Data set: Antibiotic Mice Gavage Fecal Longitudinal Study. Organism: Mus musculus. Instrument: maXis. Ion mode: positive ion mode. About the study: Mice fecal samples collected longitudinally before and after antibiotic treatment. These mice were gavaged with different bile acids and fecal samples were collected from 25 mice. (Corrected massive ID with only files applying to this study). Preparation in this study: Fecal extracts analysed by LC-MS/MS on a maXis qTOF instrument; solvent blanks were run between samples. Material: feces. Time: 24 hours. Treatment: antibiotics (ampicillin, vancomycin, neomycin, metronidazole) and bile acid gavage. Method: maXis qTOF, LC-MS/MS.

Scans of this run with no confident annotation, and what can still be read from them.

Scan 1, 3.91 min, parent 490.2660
119.0498 161 <C8H7O+>
120.0795 299
146.0594 229 <C9H8NO+>
147.0445 991 <C9H7O2+>
166.0514 392
177.0553 1000 <C10H9O3+>
197.0758 134 <C5H13N2O6+>
216.1105 183
217.1360 469
295.1621 135 <C10H23N4O6+ (C14H13N lost)>
Which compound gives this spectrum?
C24H36N5O6+; most likely C24H35N5O6 as [M+H]+. No structure assigned. A better scan would help confirm this. Estimated probability 0.89.

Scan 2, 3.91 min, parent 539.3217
129.1413 177
146.0605 356 <C9H8NO+>
147.0843 107
162.0556 127 <C9H8NO2+>
174.0547 207 <C10H8NO2+>
190.0513 114
192.0646 163 <C10H10NO3+>
208.0563 108
263.1451 103
539.3210 1000 <C30H43N4O5+ precursor>
What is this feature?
C30H43N4O5+; most likely C30H42N4O5 as [M+H]+. No structure assigned. A better scan would help confirm this. Estimated probability 0.92.
Candidates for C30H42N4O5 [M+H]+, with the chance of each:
- 0.12 COc1ccc(C=CC(=O)N2CCCCNCCCNC(c3ccc(O)cc3)CC(=O)NCCC2)cc1OC (in silico)
- 0.88 not listed

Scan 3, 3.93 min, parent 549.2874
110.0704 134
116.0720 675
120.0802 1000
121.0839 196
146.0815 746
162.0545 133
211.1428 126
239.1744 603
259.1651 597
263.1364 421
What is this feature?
Low-mass fragments fit 146.0815 C6H12NO3+, 120.0802 C8H10N+, 110.0704 C5H8N3+. Possible markers: 120.0802 (phenylalanine immonium). Formula: undetermined. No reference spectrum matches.

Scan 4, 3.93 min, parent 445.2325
137.0598 1000 <C8H9O2+>
138.0637 58
177.0552 54 <C10H9O3+>
179.0711 287 <C10H11O3+>
250.1430 789 <C14H20NO3+ (C10H13NO3 lost)>
251.1371 130
252.1515 49
267.1691 335 <C14H23N2O3+ (C10H10O3 lost)>
268.1718 75
271.0646 142
Best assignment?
[M+H]+ of C24H32N2O6; best candidate, uncertain: JBIR-94, COc1cc(CCC(=O)NCCCCNC(=O)CCc2ccc(O)c(OC)c2)ccc1O. Class: Phenols. Estimated probability 0.56.
Candidates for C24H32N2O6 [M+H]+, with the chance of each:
- 0.56 JBIR-94, COc1cc(CCC(=O)NCCCCNC(=O)CCc2ccc(O)c(OC)c2)ccc1O
- 0.03 COc1ccc(CCC(=O)NCCCCNC(=O)CCc2ccc(OC)c(O)c2)cc1O (in silico)
- 0.41 not listed

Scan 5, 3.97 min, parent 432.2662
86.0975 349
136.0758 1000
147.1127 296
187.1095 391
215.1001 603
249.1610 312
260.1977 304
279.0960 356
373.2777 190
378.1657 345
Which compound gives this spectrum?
Low-mass fragments fit 147.1127 C6H15N2O2+, 136.0758 C8H10NO+. Possible markers: 136.0758 (tyrosine immonium). Formula: undetermined. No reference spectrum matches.

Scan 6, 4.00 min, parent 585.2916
108.0465 119
120.0812 142 <C8H10N+>
122.0607 73 <C7H8NO+>
138.0566 113
166.0493 1000 <C8H8NO3+>
167.0518 79
181.0994 96
251.1372 81
295.1679 294
585.2964 80 <C30H41N4O8+ precursor>
What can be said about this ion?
Best ion formula, uncertain: C30H41N4O8+. Another ion of the same compound would help confirm this. Estimated probability 0.86.

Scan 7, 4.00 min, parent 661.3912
177.0510 140
187.1120 109 <C13H15O+>
207.0640 110
215.1390 1000 <C10H19N2O3+>
233.1622 257
261.1607 415 <C15H21N2O2+>
302.1735 289
303.1691 147 <C17H23N2O3+>
360.2349 109
447.2554 130 <C18H35N6O7+>
Which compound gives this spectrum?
C33H53N6O8+; most likely C33H52N6O8 as [M+H]+. No structure assigned. Class: Polypeptides. A better scan would help confirm this. Estimated probability 0.91.
Candidates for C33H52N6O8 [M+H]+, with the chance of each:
- 0.08 CC(C)CC(NC(=O)C(N)Cc1ccccc1)C(=O)NC(C(=O)NC(CO)C(=O)N1CCCC1C(=O)NC(C(=O)O)C(C)C)C(C)C (in silico)
- 0.04 CCC(C)C(NC(=O)C(N)Cc1ccccc1)C(=O)NC(C(=O)NC(CO)C(=O)N1CCCC1C(=O)NC(C(=O)O)C(C)C)C(C)C (in silico)
- 0.88 not listed

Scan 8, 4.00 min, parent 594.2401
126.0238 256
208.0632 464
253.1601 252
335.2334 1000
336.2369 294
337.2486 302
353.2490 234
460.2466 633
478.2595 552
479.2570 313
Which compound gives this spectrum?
C26H44NO10S2+; most likely C26H43NO10S2 as [M+H]+. No structure assigned.

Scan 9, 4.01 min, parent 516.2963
116.0703 173 <C5H10NO2+>
146.0581 174
147.0422 406
162.0533 226
177.0527 247
204.1021 1000 <C12H14NO2+>
218.1183 216 <C13H16NO2+>
271.0622 204 <C12H15O5S+>
275.1735 182
421.2109 278
Identity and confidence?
Best ion formula, uncertain: C26H46NO7S+. A better scan would help confirm this. Estimated probability 0.80.
Candidates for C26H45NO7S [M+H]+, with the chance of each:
- 0.07 taurohyocholic acid, CC(CCC(=O)NCCS(=O)(=O)O)C1CCC2C3C(O)C(O)C4CC(O)CCC4(C)C3CCC12C
- 0.05 CC(CCC(=O)O)C1CCC2C3C(O)CC4CC(NCCS(=O)(=O)O)CCC4(C)C3CC(O)C12C
- 0.03 CC(CCC(=O)NCCS(=O)(=O)O)C1CCC2C3(O)CCC4CC(O)CCC4(C)C3CC(O)C12C
- 0.85 not listed

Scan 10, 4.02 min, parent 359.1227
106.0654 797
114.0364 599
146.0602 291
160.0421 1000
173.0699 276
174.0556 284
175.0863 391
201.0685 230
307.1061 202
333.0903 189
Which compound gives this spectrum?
Low-mass fragments fit 106.0654 C7H8N+. Formula: undetermined. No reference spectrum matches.

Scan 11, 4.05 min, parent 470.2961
110.0724 150
145.0289 195 <C9H5O2+>
147.0426 284 <C7H5N3O+•>
169.1343 200 <C9H17N2O+>
177.0542 239 <C10H9O3+>
196.1437 254 <C10H18N3O+>
197.1259 315
214.1550 1000 <C10H20N3O2+>
224.1411 149 <C13H20O3+•>
242.1482 173
Best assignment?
Best ion formula, uncertain: C22H40N5O6+. A better scan would help confirm this. Estimated probability 0.79.
Candidates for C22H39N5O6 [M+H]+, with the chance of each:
- 0.16 Gln-Leu-Leu-Pro, CC(C)CC(NC(=O)C(N)CCC(N)=O)C(=O)NC(CC(C)C)C(=O)N1CCCC1C(=O)O
- 0.84 not listed

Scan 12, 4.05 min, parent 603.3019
116.0705 256 <C5H10NO2+>
120.0795 343
165.0927 180
182.0815 772 <C9H12NO3+>
210.0779 227 <C13H10N2O+•>
251.1391 177 <C13H19N2O3+>
263.1393 522 <C14H19N2O3+>
295.1653 1000 <C15H23N2O4+>
296.1677 284
323.1584 553 <C16H23N2O5+>
What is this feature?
C30H43N4O9+; most likely C30H42N4O9 as [M+H]+. No structure assigned. Class: Carboxylic acids and derivatives. Estimated probability 0.87.

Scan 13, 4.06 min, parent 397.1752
119.0473 145
135.0467 185
145.0313 142
147.0439 1000 <C9H7O2+>
148.0476 110
150.0638 144
163.0391 478 <C9H7O3+>
164.0408 111
173.0964 123 <C12H13O+>
201.1608 111
Identity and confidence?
C22H25N2O5+; most likely C22H24N2O5 as [M+H]+. No structure assigned. Class: Cinnamic acids and derivatives. Estimated probability 0.89.
Candidates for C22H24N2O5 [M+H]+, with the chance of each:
- 0.39 O=C(C=Cc1ccc(O)cc1)NCCCCNC(=O)C=Cc1ccc(O)c(O)c1
- 0.03 NCCCCN(C(=O)C=Cc1ccc(O)cc1)C(=O)C=Cc1ccc(O)cc1O (in silico)
- 0.58 not listed

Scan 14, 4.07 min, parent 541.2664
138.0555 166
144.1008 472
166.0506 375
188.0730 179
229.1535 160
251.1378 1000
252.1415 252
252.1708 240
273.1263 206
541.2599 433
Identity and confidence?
Low-mass fragments fit 138.0555 C7H8NO2+. Formula: undetermined. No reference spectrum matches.

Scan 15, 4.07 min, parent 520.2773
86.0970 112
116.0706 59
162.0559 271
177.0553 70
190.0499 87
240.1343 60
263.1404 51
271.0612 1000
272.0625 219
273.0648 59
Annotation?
Low-mass fragments fit 116.0706 C5H10NO2+, 86.0970 C5H12N+. Tentative formulas, best first: C23H43N3O8P+ (score 0.15, explains 93%). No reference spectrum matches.

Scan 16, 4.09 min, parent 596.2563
126.0226 241 <C2H8NO3S+>
199.1482 130 <C15H19+>
208.0646 272 <C7H14NO4S+>
209.1321 174 <C16H17+>
227.1427 261 <C16H19O+>
319.2432 250 <C24H31+>
337.2519 665 <C24H33O+>
338.2558 159
462.2674 1000 <C22H40NO9+ (C4H6OS2 lost)>
463.2683 229
Best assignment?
Tentatively 3-Sulfocholyltaurine, CC(CCC(=O)NCCS(=O)(=O)O)C1CCC2C3C(O)CC4CC(OS(=O)(=O)O)CCC4(C)C3CC(O)C12C or a related isomer (C26H45NO10S2, [M+H]+). Class: Steroids and steroid derivatives. Estimated probability 0.52.
Candidates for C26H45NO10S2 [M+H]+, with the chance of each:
- 0.40 3-Sulfocholyltaurine, CC(CCC(=O)NCCS(=O)(=O)O)C1CCC2C3C(O)CC4CC(OS(=O)(=O)O)CCC4(C)C3CC(O)C12C
- 0.13 CC(CCC(=O)NCCS(=O)(=O)O)C1CCC2C3C(OS(=O)(=O)O)CC4CC(O)CCC4(C)C3CC(O)C12C
- 0.06 CC(CCC(=O)NCCS(=O)(=O)O)C1CCC2C3C(OS(=O)(=O)O)C(O)C4CC(O)CCC4(C)C3CCC12C
- 0.41 not listed

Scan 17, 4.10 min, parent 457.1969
117.0351 84
145.0275 429 <C9H5O2+>
149.0610 60
159.0874 76
177.0551 1000 <C10H9O3+>
178.0550 87
187.1100 73
193.0511 105 <C13H7NO+•>
251.1409 67
281.1451 74
Identity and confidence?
C24H29N2O7+; most likely C24H28N2O7 as [M+H]+. No structure assigned. A better scan would help confirm this. Estimated probability 0.75.

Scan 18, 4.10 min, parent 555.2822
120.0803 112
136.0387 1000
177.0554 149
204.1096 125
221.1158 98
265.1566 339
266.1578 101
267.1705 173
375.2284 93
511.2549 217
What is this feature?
Low-mass fragments fit 120.0803 C8H10N+. Formula: undetermined. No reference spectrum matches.

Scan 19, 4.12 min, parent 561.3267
116.0726 130
160.1004 38
177.0553 49 <C10H9O3+>
192.1012 1000 <C11H14NO2+>
193.1038 76
217.1196 40
229.1542 85 <C11H21N2O3+>
305.1826 206 <C12H25N4O5+>
306.1842 57
333.1814 53 <C18H25N2O4+>
Which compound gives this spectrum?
C29H45N4O7+; most likely C29H44N4O7 as [M+H]+. No structure assigned. Estimated probability 0.89.

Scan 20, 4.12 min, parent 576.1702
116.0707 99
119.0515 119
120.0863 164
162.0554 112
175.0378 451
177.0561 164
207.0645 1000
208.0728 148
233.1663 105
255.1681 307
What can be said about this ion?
Best ion formula, uncertain: C27H30NO13+. A better scan would help confirm this.

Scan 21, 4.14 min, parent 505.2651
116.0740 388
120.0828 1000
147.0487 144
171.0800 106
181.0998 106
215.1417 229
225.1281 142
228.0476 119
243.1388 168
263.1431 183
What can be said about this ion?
Best ion formula, uncertain: C25H37N4O7+. Some main peaks are unassigned, so the spectrum may be mixed.

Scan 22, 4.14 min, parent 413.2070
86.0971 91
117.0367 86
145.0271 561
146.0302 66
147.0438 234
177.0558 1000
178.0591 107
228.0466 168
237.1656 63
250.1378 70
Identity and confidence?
C23H29N2O5+; most likely C23H28N2O5 as [M+H]+. No structure assigned.

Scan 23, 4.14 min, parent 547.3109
116.0714 121 <C5H10NO2+>
120.0777 75
132.0811 105 <C9H10N+>
145.0287 197 <C9H5O2+>
177.0540 710 <C10H9O3+>
178.0861 1000 <C10H12NO2+>
179.0917 119
239.1354 78 <C7H19N4O5+>
291.1710 340 <C16H23N2O3+>
319.1699 87
What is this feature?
C28H43N4O7+; most likely C28H42N4O7 as [M+H]+. No structure assigned. A better scan would help confirm this. Estimated probability 0.75.

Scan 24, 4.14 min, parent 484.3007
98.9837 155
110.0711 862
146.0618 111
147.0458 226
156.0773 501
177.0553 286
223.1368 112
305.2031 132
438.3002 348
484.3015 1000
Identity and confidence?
Low-mass fragments fit 110.0711 C5H8N3+. Possible markers: 110.0711 (histidine immonium). Formula: undetermined. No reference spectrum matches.

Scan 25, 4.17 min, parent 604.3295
116.0716 127
200.0903 149 <C7H12N4O3+•>
229.1533 108
235.1068 369 <C12H15N2O3+>
263.1022 1000 <C13H15N2O4+>
264.1057 102
295.1669 274 <C18H21N3O+•>
323.1635 226 <C21H23O3+>
331.1576 116 <C22H21NO2+•>
376.1849 361 <C19H26N3O5+>
What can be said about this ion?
C30H46N5O8+; most likely C30H45N5O8 as [M+H]+. No structure assigned. Estimated probability 0.77.

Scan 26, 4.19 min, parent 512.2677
126.0228 183 <C2H8NO3S+>
169.1036 109 <C10H17S+>
177.0536 110 <C10H9O3+>
199.1467 146
209.1315 1000 <C16H17+>
210.1347 154
213.1231 114
315.2126 101 <C21H31S+ (C5H11NO7 lost)>
333.2178 227
351.2276 227
Annotation?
C26H42NO7S+; most likely C26H41NO7S as [M+H]+. No structure assigned. Class: Steroids and steroid derivatives. Estimated probability 0.73.
Candidates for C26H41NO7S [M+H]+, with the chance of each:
- 0.11 CC(CCC(=O)NCCS(=O)(=O)O)C1CCC2C3C(O)CC4=CC(=O)CCC4(C)C3CC(O)C12C (in silico)
- 0.89 not listed

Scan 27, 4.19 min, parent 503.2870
112.1140 121
116.0708 283 <C5H10NO2+>
120.0799 251 <C8H10N+>
134.0955 162 <C9H12N+>
169.1319 257
213.1591 1000 <C11H21N2O2+>
231.1152 114
241.1563 180 <C15H19N3+•>
248.1398 205 <C13H18N3O2+>
263.1403 218 <C14H19N2O3+>
What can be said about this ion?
Ion formula C26H39N4O6+; adduct and structure open. A better scan would help confirm this. Estimated probability 0.90.

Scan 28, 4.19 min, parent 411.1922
110.0701 57
117.0311 103
145.0277 904 <C9H5O2+>
147.0451 569
148.0493 120
149.0625 78
175.0741 55
177.0551 1000 <C10H9O3+>
178.0607 139
228.0515 64
What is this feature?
C23H27N2O5+; most likely C23H26N2O5 as [M+H]+. No structure assigned. A better scan would help confirm this. Estimated probability 0.74.
Candidates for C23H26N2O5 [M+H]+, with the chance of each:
- 0.12 COc1cc(C=CC(=O)NCCCCNC(=O)C=Cc2ccc(O)cc2)ccc1O
- 0.04 Coumaroyl feruloylputrescine, COc1cc(C=CC(=O)N(CCCCN)C(=O)C=Cc2ccc(O)cc2)ccc1O
- 0.84 not listed

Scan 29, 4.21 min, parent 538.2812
120.0807 93 <C8H10N+>
138.0543 49 <C7H8NO2+>
148.0035 1000
149.0077 123
201.1581 55
395.2617 47 <C23H39O3S+ (C3H6NNaO4 lost)>
413.2797 48
484.2664 56
502.2602 158
520.2674 64 <C26H43NNaO6S+ (H2O lost)>
Identity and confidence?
Tentatively Taurocholic acid, CC(CCC(=O)NCCS(=O)(=O)O)C1CCC2C3C(O)CC4CC(O)CCC4(C)C3CC(O)C12C or a related isomer (C26H45NO7S, [M+Na]+). Class: Steroids and steroid derivatives. Estimated probability 0.56.
Candidates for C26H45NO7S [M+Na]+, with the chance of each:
- 0.07 taurohyocholic acid, CC(CCC(=O)NCCS(=O)(=O)O)C1CCC2C3C(O)C(O)C4CC(O)CCC4(C)C3CCC12C
- 0.05 CC(CCC(=O)NCCS(=O)(=O)O)C1CCC2C3(O)CCC4CC(O)CCC4(C)C3CC(O)C12C
- 0.05 Taurocholic acid, CC(CCC(=O)NCCS(=O)(=O)O)C1CCC2C3C(O)CC4CC(O)CCC4(C)C3CC(O)C12C
- 0.04 CC(CCC(=O)NCCS(=O)(=O)O)C1CCC2C3CC(O)C4CC(O)CCC4(C)C3CC(O)C12C
- 0.79 not listed

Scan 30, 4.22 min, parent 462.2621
86.0967 175 <C5H12N+>
116.0698 576 <C5H10NO2+>
120.0805 909 <C8H10N+>
121.0880 83
126.0186 53 <C5H4NO3+>
172.1330 1000 <C9H18NO2+>
173.1376 126
185.1305 55
200.1270 189 <C10H18NO3+>
263.1390 224 <C14H19N2O3+ (C10H17NO3 lost)>
What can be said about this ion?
Best ion formula, uncertain: C24H36N3O6+. Estimated probability 0.57.

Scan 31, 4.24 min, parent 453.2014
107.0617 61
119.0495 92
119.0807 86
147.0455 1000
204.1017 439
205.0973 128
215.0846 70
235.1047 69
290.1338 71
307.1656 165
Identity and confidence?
Best ion formula, uncertain: C25H29N2O6+.

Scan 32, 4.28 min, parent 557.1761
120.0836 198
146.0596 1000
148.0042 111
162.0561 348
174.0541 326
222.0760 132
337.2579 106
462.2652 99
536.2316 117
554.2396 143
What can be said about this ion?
Formula: undetermined. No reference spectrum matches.

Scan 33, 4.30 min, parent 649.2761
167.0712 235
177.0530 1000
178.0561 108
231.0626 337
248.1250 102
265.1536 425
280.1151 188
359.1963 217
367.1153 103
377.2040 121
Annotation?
Best ion formula, uncertain: C35H41N2O10+. A better scan would help confirm this.

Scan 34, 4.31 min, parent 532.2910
126.0191 144 <C5H4NO3+>
179.0337 1000 <C9H7O4+>
197.0443 167 <C9H9O5+>
253.1930 189
255.2140 127 <C16H31S+>
299.0925 501
335.2432 145 <C17H35O6+ (C9H11NO2S lost)>
355.1533 346
460.2484 143 <C23H40O7S+•>
478.2648 192
Which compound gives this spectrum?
Ion formula C26H46NO8S+; adduct and structure open. A better scan would help confirm this. Estimated probability 0.94.
Candidates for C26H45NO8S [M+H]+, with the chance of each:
- 0.16 CC(CCC(=O)NCCS(=O)(=O)O)C1CCC2(O)C3C(O)CC4CC(O)CC(O)C4(C)C3CCC12C
- 0.12 CCC12CCC(O)CC1C(O)C(O)C1C3CCC(C(C)CCC(=O)NCCS(=O)(=O)O)C3C(O)CC12
- 0.09 CC(CCC(=O)NCCS(=O)(=O)O)C1CCC2C3C(O)CC4C(O)C(O)CCC4(C)C3CC(O)C12C
- 0.04 CC(CC(O)C(=O)NCCS(=O)(=O)O)C1CC(O)C2C3C(O)CC4CC(O)CCC4(C)C3CCC12C
- 0.59 not listed
